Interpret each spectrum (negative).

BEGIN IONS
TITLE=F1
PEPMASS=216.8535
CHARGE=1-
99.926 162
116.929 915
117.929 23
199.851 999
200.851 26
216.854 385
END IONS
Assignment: Likely inorganic or metal-containing ion. Retention 13.9 min. Collision energy 40.

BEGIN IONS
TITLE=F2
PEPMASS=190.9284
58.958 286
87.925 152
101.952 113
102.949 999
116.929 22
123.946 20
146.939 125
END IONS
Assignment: Likely inorganic or metal-containing ion. Retention 13.9 min. Collision energy 40.

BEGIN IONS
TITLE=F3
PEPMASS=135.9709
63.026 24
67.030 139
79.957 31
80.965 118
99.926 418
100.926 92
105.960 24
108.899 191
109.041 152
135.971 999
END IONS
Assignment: Likely formula C2H3NO4S ([M-H]-, ion C2H2NO4S-). Retention 13.9 min. Collision energy 40.

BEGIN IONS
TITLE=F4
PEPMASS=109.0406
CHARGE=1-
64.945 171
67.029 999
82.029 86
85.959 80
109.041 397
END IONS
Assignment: Likely formula C5H6N2O ([M-H]-, ion C5H5N2O-). Retention 14.0 min. Collision energy 40.
Possible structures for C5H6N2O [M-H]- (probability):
1-(1H-pyrazol-4-yl)ethanone, CC(=O)c1cn[nH]c1, p=0.08
N-(1-cyanoethenyl)acetamide, C=C(C#N)NC(C)=O, p=0.05
other, p=0.87
Peak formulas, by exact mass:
109.041 precursor
82.029 C4H4NO- loss of HCN
67.029 C3H3N2- loss of C2H2O

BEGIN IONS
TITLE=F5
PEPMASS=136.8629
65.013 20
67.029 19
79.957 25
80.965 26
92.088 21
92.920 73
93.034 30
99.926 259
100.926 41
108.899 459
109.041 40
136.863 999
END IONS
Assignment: Likely inorganic or metal-containing ion. The spectrum may be mixed. Retention 14.0 min. Collision energy 40.

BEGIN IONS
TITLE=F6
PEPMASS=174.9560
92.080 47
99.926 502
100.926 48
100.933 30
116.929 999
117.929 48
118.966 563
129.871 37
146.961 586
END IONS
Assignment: Likely inorganic or metal-containing ion. Retention 14.0 min. Collision energy 40.

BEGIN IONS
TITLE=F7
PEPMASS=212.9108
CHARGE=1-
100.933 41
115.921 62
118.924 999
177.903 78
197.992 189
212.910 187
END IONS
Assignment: Likely inorganic or metal-containing ion. Retention 14.0 min. Collision energy 40.

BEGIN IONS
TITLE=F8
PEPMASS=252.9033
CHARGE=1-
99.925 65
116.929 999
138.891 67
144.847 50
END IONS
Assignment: Likely inorganic or metal-containing ion. Retention 14.0 min. Collision energy 40.

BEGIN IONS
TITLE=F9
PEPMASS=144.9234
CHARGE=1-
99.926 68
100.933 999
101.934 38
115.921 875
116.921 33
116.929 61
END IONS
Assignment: Likely inorganic or metal-containing ion. Retention 14.0 min. Collision energy 40.

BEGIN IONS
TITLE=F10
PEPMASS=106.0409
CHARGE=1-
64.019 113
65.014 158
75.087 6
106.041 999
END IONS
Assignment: Likely formula C5H5N3 ([M-H]-, ion C5H4N3-). This scan alone may not settle the call. Retention 14.0 min. Collision energy 40.
Peak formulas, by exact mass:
106.041 precursor
65.014 C3HN2- loss of C2H3N
64.019 C4H2N- loss of CH2N2

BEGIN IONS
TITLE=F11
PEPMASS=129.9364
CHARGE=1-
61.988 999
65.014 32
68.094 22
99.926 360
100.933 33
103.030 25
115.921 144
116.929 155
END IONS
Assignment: Likely inorganic or metal-containing ion. Retention 14.0 min. Collision energy 40.

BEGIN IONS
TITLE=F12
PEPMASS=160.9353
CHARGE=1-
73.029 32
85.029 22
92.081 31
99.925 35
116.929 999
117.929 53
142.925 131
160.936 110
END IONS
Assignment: Likely inorganic or metal-containing ion. Retention 14.0 min. Collision energy 40.

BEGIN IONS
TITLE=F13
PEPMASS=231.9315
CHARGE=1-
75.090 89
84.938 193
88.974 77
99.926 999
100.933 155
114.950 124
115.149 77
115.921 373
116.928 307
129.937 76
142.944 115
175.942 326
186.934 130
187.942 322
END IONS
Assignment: Likely inorganic or metal-containing ion. Retention 14.1 min. Collision energy 40.

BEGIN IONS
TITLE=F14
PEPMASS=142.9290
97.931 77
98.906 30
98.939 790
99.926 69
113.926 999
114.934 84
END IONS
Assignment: Likely inorganic or metal-containing ion. Retention 14.1 min. Collision energy 40.

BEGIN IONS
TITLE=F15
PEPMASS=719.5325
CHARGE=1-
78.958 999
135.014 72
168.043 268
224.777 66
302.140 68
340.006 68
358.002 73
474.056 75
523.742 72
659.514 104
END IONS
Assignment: Probably SM 32:1;O2, C37H75N2O6P, as [M+HCOO]-. Retention 14.1 min. Collision energy 40.
Peak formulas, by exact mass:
659.514 C36H72N2O6P- loss of C2H4O2
302.140 C17H20NO4-
168.043 C4H11NO4P-
78.958 O3P-

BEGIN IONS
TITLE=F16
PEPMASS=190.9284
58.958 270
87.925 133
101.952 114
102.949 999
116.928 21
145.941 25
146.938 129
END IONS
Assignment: Likely inorganic or metal-containing ion. Retention 14.1 min. Collision energy 40.

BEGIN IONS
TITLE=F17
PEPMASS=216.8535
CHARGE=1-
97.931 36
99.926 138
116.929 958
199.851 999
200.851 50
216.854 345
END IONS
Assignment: Likely inorganic or metal-containing ion. Retention 14.1 min. Collision energy 40.

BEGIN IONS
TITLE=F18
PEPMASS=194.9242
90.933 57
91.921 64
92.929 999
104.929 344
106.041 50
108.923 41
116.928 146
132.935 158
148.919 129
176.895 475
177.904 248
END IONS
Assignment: Likely inorganic or metal-containing ion. Retention 14.1 min. Collision energy 40.

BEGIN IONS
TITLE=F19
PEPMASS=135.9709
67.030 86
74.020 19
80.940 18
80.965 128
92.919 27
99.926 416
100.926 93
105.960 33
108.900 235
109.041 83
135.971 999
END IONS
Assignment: Likely formula C2H3NO4S ([M-H]-, ion C2H2NO4S-). Retention 14.1 min. Collision energy 40.

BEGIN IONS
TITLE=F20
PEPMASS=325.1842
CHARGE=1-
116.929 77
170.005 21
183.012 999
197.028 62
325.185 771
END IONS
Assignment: [M-H]- of C18H30O3S; a weak lead is 4-dodecan-6-ylbenzenesulfonic acid, CCCCCCC(CCCCC)c1ccc(S(=O)(=O)O)cc1 or something close to it. Likely class: Benzene and substituted derivatives. Retention 14.1 min. Collision energy 40.
Possible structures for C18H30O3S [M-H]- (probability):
4-dodecan-3-ylbenzenesulfonic acid, CCCCCCCCCC(CC)c1ccc(S(=O)(=O)O)cc1, p=0.30
4-dodecan-2-ylbenzenesulfonic acid, CCCCCCCCCCC(C)c1ccc(S(=O)(=O)O)cc1, p=0.09
4-dodecan-6-ylbenzenesulfonic acid, CCCCCCC(CCCCC)c1ccc(S(=O)(=O)O)cc1, p=0.03
4-(4,6,8-trimethylnonan-3-yl)benzenesulfonic acid, CCC(c1ccc(S(=O)(=O)O)cc1)C(C)CC(C)CC(C)C, p=0.03
other, p=0.55
Peak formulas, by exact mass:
325.185 precursor
197.028 C9H9O3S- loss of C9H20
183.012 C8H7O3S- loss of C10H22

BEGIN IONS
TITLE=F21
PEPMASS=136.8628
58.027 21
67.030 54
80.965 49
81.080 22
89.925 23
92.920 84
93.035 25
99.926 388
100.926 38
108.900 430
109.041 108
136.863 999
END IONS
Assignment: Likely inorganic or metal-containing ion. The spectrum may be mixed. Retention 14.1 min. Collision energy 40.

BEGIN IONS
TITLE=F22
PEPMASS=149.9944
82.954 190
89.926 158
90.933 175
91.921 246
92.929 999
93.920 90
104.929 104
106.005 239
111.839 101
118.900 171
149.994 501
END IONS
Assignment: Likely inorganic or metal-containing ion. Retention 14.2 min. Collision energy 40.

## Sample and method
Sample origin: Canis lupus familiaris
Instrument: Thermo Q Exactive Orbitrap
Preparation in this study: Serum (100 µL) precipitated with 8:1:1 acetonitrile:methanol:acetone, dried, reconstituted in 0.1% formic acid; reversed-phase C18-PFP UHPLC, Q Exactive Orbitrap, positive and negative ESI separate injections.
Sample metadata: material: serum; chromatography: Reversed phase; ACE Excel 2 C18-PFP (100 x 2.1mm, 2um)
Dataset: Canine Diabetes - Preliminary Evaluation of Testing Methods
